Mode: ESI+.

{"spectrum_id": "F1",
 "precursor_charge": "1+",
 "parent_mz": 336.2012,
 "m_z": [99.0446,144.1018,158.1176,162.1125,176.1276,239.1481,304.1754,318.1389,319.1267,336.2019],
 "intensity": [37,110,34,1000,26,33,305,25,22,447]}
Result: Ion C15H30NO7+, likely [M+H]+ of C15H29NO7; structure open. Observed at 104 s.
Peak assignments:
  336.2019 = C15H30NO7+ precursor
  304.1754 = C14H26NO6+ loss of CH4O
  162.1125 = C7H16NO3+ loss of C8H14O4
  144.1018 = C7H14NO2+ loss of C8H16O5

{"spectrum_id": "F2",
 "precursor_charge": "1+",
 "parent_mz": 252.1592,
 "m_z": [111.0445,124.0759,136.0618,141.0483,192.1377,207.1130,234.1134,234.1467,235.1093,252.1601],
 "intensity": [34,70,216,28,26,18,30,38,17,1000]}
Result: Tentative composition C14H22NO3+. Observed at 73 s.

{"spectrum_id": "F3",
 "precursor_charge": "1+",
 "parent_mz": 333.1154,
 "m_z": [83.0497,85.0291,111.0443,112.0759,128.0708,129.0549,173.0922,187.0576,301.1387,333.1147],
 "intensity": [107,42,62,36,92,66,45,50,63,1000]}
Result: Tentative composition C12H22NaO9+. Observed at 70 s.
Peak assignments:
  333.1147 = C12H22NaO9+ precursor
  187.0576 = C6H12NaO5+ loss of C6H10O4
  129.0549 = C6H9O3+
  111.0443 = C6H7O2+
  85.0291 = C4H5O2+
  83.0497 = C5H7O+

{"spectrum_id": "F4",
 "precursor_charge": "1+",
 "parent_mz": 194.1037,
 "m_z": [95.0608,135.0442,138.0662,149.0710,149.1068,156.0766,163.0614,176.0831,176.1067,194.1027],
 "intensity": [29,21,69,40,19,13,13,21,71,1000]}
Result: Composition C8H12N5O+; not identified further. This scan alone may not settle the call. Observed at 60 s.

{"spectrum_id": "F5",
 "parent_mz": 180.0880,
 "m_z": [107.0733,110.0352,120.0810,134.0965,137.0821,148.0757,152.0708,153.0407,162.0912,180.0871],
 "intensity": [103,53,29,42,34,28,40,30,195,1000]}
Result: Ion C7H10N5O+, likely [M+H]+ of C7H9N5O; structure open. Observed at 65 s.

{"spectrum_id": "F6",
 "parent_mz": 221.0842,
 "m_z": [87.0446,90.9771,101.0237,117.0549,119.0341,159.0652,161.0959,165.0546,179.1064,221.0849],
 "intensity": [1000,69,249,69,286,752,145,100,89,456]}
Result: Tentative composition C9H17O4S+. Observed at 61 s.
Peak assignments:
  221.0849 = C9H17O4S+ precursor
  159.0652 = C7H11O4+ loss of C2H6S
  119.0341 = C4H7O4+ loss of C5H10S
  117.0549 = C5H9O3+ loss of C4H8OS
  101.0237 = C4H5O3+ loss of C5H12OS
  87.0446 = C4H7O2+ loss of C5H10O2S
Possible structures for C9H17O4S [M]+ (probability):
  COC(=O)CC(=O)OCCC[S+](C)C (in silico) 0.10
  C[S+](C)CCCOC(=O)CCC(=O)O (in silico) 0.03
  not listed 0.87

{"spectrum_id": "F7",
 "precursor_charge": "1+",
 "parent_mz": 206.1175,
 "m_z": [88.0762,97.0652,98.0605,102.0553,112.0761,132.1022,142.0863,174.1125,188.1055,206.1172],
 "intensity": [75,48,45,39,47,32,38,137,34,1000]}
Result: Tentative composition C12H16NO2+. Observed at 71 s.
Peak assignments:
  206.1172 = C12H16NO2+ precursor
  142.0863 = C7H12NO2+ loss of C5H4
  112.0761 = C6H10NO+ loss of C6H6O
  102.0553 = C4H8NO2+ loss of C8H8
  98.0605 = C5H8NO+ loss of C7H8O
  97.0652 = C6H9O+ loss of C6H7NO
  88.0762 = C4H10NO+ loss of C8H6O

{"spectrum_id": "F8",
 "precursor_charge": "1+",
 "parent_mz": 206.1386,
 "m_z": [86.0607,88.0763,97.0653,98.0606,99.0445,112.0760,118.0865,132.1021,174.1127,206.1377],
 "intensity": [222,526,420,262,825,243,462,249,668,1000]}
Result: Ion C9H20NO4+, likely [M+H]+ of C9H19NO4; structure open. Observed at 68 s.
Peak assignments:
  206.1377 = C9H20NO4+ precursor
  174.1127 = C8H16NO3+ loss of CH4O
  132.1021 = C6H14NO2+ loss of C3H6O2
  118.0865 = C5H12NO2+ loss of C4H8O2
  112.0760 = C6H10NO+ loss of C3H10O3
  99.0445 = C5H7O2+ loss of C4H13NO2
  98.0606 = C5H8NO+ loss of C4H12O3
  97.0653 = C6H9O+ loss of C3H11NO3
  88.0763 = C4H10NO+ loss of C5H10O3
  86.0607 = C4H8NO+ loss of C5H12O3

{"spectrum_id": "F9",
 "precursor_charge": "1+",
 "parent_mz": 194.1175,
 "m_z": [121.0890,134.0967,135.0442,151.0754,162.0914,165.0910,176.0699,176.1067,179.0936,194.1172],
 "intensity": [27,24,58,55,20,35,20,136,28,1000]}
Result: Ion C11H16NO2+, likely [M+H]+ of C11H15NO2; structure open. Observed at 80 s.
Peak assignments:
  194.1172 = C11H16NO2+ precursor
  179.0936 = C10H13NO2+•
  176.1067 = C11H14NO+ loss of H2O
  165.0910 = C10H13O2+ loss of CH3N
  162.0914 = C10H12NO+ loss of CH4O
  151.0754 = C9H11O2+ loss of C2H5N
  135.0442 = C8H7O2+ loss of C3H9N
  134.0967 = C9H12N+ loss of C2H4O2

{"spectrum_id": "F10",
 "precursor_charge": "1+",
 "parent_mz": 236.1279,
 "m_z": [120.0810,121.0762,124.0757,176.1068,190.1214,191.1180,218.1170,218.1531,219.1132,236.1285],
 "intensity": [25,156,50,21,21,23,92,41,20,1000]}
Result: Composition C13H18NO3+; not identified further. Observed at 99 s.

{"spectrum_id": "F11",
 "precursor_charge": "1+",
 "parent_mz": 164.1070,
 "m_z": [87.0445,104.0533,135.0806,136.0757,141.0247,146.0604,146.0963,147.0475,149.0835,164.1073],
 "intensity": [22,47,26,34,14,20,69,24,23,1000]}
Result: Ion C10H14NO+, likely [M+H]+ of C10H13NO; structure open. Observed at 76 s.
Peak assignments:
  164.1073 = C10H14NO+ precursor
  149.0835 = C9H11NO+•
  146.0963 = C10H12N+ loss of H2O
  136.0757 = C8H10NO+ loss of C2H4
  135.0806 = C9H11O+ loss of CH3N
Possible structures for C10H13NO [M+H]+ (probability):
  Methcathinone, CNC(C)C(=O)c1ccccc1 0.18
  not listed 0.82

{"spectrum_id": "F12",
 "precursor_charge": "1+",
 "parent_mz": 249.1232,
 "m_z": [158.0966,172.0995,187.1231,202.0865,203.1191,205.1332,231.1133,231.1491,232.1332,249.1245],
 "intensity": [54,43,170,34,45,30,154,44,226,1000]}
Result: Ion C13H17N2O3+, likely [M+H]+ of C13H16N2O3; structure open. Observed at 109 s.
Peak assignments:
  249.1245 = C13H17N2O3+ precursor
  231.1133 = C13H15N2O2+ loss of H2O
  205.1332 = C12H17N2O+ loss of CO2
  203.1191 = C12H15N2O+ loss of CH2O2
  202.0865 = C12H12NO2+ loss of CH5NO
  187.1231 = C12H15N2+ loss of CH2O3
  172.0995 = C11H12N2+•
  158.0966 = C11H12N+ loss of C2H5NO3

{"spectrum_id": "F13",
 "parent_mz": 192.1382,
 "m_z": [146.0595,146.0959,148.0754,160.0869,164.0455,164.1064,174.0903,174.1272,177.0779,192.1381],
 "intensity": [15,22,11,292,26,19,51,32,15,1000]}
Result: Composition C12H18NO+; not identified further. This scan alone may not settle the call. Observed at 94 s.

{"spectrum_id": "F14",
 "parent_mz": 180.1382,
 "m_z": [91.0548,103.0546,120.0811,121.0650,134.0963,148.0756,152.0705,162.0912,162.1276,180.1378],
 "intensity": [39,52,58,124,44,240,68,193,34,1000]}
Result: Composition C11H18NO+; not identified further. Observed at 96 s.

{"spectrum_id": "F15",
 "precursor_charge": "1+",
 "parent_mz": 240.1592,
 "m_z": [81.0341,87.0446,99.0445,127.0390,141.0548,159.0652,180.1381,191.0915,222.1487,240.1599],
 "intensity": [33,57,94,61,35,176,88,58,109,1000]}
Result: Composition C13H22NO3+; not identified further. Observed at 112 s.
Peak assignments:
  240.1599 = C13H22NO3+ precursor
  222.1487 = C13H20NO2+ loss of H2O
  180.1381 = C11H18NO+ loss of C2H4O2
  141.0548 = C7H9O3+ loss of C6H13N
  127.0390 = C6H7O3+ loss of C7H15N
  99.0445 = C5H7O2+ loss of C8H15NO
  87.0446 = C4H7O2+ loss of C9H15NO
  81.0341 = C5H5O+ loss of C8H17NO2

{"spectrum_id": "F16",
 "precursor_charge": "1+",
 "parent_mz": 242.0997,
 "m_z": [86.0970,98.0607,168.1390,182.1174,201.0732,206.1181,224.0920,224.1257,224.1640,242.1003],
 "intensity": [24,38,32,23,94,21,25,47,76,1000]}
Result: Tentative composition C9H17NNaO5+. This scan alone may not settle the call. Observed at 80 s.

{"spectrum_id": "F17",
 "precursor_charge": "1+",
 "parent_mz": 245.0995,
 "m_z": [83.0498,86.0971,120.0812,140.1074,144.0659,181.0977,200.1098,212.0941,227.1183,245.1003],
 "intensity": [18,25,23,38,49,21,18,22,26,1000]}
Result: Fragments with one fitting formula: 140.1074 C8H14NO+, 120.0812 C8H10N+, 83.0498 C5H7O+. Observed at 67 s.

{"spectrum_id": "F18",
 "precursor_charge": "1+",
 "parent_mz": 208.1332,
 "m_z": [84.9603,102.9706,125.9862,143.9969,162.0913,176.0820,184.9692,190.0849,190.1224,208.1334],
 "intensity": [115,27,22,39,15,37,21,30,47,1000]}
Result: Tentative composition C12H18NO2+. The call may need more than this one scan. Observed at 78 s.

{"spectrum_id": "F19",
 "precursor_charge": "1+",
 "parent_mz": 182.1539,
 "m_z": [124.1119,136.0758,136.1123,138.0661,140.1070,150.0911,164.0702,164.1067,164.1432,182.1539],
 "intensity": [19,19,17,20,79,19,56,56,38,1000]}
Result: Tentative composition C11H20NO+. Observed at 93 s.

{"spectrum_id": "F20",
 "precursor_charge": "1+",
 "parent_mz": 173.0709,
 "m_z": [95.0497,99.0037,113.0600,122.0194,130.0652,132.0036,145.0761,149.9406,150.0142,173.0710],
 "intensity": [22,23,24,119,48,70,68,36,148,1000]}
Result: Tentative composition C10H9N2O+. The call may need more than this one scan. Observed at 96 s.

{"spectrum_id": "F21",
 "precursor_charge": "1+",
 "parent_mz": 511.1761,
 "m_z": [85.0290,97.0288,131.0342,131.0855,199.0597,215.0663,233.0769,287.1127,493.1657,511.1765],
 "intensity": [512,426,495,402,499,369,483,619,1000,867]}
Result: Fragments with one fitting formula: 131.0855 C10H11+, 131.0342 C5H7O4+, 97.0288 C5H5O2+, 85.0290 C4H5O2+. Observed at 95 s.

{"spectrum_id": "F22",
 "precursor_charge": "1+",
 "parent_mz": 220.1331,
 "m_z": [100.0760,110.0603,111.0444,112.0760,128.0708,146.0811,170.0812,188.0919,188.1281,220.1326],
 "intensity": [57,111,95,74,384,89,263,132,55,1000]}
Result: Ion C13H18NO2+, likely [M+H]+ of C13H17NO2; structure open. Observed at 72 s.
Peak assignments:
  220.1326 = C13H18NO2+ precursor
  128.0708 = C6H10NO2+ loss of C7H8
  112.0760 = C6H10NO+ loss of C7H8O
  111.0444 = C6H7O2+ loss of C7H11N
  110.0603 = C6H8NO+ loss of C7H10O
  100.0760 = C5H10NO+ loss of C8H8O

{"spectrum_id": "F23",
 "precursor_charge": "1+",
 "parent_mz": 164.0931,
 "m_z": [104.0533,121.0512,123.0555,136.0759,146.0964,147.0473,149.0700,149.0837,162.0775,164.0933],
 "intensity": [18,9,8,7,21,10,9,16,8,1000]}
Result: Ion C7H10N5+, likely [M+H]+ of C7H9N5; structure open. Observed at 69 s.

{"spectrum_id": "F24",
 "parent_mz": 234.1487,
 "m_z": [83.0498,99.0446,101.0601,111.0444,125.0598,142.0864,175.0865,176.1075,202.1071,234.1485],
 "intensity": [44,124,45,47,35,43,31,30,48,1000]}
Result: Composition C14H20NO2+; not identified further. This scan alone may not settle the call. Observed at 87 s.
Peak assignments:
  234.1485 = C14H20NO2+ precursor
  176.1075 = C11H14NO+ loss of C3H6O
  142.0864 = C7H12NO2+ loss of C7H8
  125.0598 = C7H9O2+ loss of C7H11N
  111.0444 = C6H7O2+ loss of C8H13N
  101.0601 = C5H9O2+ loss of C9H11N
  99.0446 = C5H7O2+ loss of C9H13N
  83.0498 = C5H7O+ loss of C9H13NO

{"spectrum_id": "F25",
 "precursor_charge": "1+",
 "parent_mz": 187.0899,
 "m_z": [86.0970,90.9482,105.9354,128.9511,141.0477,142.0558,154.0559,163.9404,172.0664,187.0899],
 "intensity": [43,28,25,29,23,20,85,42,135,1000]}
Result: Losses from the precursor: C2H6O to 141.0477. Formula candidates: C8H15N2OS+ (43% of fragment height). If C8H15N2OS+: assigned ions: 141.0477 C6H9N2S+, 86.0970 C5H12N+. Observed at 73 s.

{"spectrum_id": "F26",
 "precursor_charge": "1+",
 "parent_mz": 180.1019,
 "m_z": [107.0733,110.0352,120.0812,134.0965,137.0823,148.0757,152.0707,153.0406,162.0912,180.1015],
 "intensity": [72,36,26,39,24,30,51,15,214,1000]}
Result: Ion C10H14NO2+, likely [M+H]+ of C10H13NO2; structure open. Observed at 66 s.
Peak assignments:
  180.1015 = C10H14NO2+ precursor
  162.0912 = C10H12NO+ loss of H2O
  152.0707 = C8H10NO2+ loss of C2H4
  148.0757 = C9H10NO+ loss of CH4O
  134.0965 = C9H12N+ loss of CH2O2
  120.0812 = C8H10N+ loss of C2H4O2
  107.0733 = C7H9N+•
Possible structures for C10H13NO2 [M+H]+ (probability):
  fusaric acid, CCCCc1ccc(C(=O)O)nc1 0.08
  3-(5-ethyl-2-pyridinyl)propanoic acid, CCc1ccc(CCC(=O)O)nc1 0.04
  not listed 0.88

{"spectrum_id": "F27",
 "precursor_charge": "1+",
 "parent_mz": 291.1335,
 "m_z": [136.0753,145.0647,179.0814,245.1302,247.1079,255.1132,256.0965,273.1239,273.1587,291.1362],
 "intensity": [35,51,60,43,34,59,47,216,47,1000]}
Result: Ion C15H19N2O4+, likely [M+H]+ of C15H18N2O4; structure open. Observed at 112 s.
Peak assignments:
  291.1362 = C15H19N2O4+ precursor
  273.1239 = C15H17N2O3+ loss of H2O
  256.0965 = C15H14NO3+ loss of H2O + NH3
  255.1132 = C15H15N2O2+ loss of 2 H2O
  247.1079 = C13H15N2O3+ loss of C2H4O
  179.0814 = C9H11N2O2+ loss of C6H8O2
  145.0647 = C10H9O+ loss of C5H10N2O3
  136.0753 = C8H10NO+ loss of C7H9NO3

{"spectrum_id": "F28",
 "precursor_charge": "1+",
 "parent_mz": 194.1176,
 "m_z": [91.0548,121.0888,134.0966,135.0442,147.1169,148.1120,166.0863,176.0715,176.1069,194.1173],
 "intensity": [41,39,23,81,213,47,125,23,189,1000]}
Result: Composition C11H16NO2+; not identified further. Observed at 111 s.
Peak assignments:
  194.1173 = C11H16NO2+ precursor
  176.1069 = C11H14NO+ loss of H2O
  166.0863 = C9H12NO2+ loss of C2H4
  148.1120 = C10H14N+ loss of CH2O2
  135.0442 = C8H7O2+ loss of C3H9N
  134.0966 = C9H12N+ loss of C2H4O2
  91.0548 = C7H7+ loss of C4H9NO2

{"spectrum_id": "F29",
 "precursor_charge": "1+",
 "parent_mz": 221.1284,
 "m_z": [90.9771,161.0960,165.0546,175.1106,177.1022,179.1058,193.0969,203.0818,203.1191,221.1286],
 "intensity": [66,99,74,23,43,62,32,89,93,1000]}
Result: Composition C12H17N2O2+; not identified further. This scan alone may not settle the call. Observed at 113 s.
Peak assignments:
  221.1286 = C12H17N2O2+ precursor
  203.1191 = C12H15N2O+ loss of H2O
  193.0969 = C10H13N2O2+ loss of C2H4
  177.1022 = C10H13N2O+ loss of C2H4O
  161.0960 = C11H13O+ loss of CH4N2O

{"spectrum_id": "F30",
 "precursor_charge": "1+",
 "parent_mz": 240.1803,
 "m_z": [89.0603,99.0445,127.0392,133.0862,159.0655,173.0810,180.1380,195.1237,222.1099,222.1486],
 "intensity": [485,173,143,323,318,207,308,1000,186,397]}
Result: Composition C10H26NO5+; not identified further. This scan alone may not settle the call. Observed at 106 s.

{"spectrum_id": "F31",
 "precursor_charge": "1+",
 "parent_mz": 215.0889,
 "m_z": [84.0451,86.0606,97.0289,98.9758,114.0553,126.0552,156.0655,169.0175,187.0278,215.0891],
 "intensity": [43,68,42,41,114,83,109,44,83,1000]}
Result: Fragments with one fitting formula: 156.0655 C7H10NO3+, 86.0606 C4H8NO+. Observed at 62 s.

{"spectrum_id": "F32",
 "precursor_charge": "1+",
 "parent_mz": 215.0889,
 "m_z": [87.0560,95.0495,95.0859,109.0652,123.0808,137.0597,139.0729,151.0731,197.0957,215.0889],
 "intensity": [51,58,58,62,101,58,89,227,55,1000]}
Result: Losses from the precursor: CH2O2 + H2O to 151.0731. Observed at 86 s.

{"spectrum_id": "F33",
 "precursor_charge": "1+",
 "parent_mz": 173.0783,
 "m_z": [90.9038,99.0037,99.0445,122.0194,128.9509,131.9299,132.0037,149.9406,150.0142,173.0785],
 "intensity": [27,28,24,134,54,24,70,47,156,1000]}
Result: Fragments with one fitting formula: 99.0445 C5H7O2+. Observed at 60 s.

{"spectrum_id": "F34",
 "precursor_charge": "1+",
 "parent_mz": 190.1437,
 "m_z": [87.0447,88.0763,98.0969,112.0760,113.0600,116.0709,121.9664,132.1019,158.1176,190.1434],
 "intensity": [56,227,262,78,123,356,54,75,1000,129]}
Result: Ion C9H20NO3+, likely [M+H]+ of C9H19NO3; structure open. Observed at 65 s.
Peak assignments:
  190.1434 = C9H20NO3+ precursor
  158.1176 = C8H16NO2+ loss of CH4O
  132.1019 = C6H14NO2+ loss of C3H6O
  116.0709 = C5H10NO2+ loss of C4H10O
  113.0600 = C6H9O2+ loss of C3H11NO
  112.0760 = C6H10NO+ loss of C3H10O2
  98.0969 = C6H12N+ loss of C3H8O3
  88.0763 = C4H10NO+ loss of C5H10O2
  87.0447 = C4H7O2+ loss of C5H13NO

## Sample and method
Source given for the study: environmental samples
MS platform: Q Exactive
This injection: setting: coastal seawater pier; storage ph: 7; material: seawater extracted on PPL resin; dose: 100 ng; time: 20 h; treatment: xenobiotic mix spike
Project: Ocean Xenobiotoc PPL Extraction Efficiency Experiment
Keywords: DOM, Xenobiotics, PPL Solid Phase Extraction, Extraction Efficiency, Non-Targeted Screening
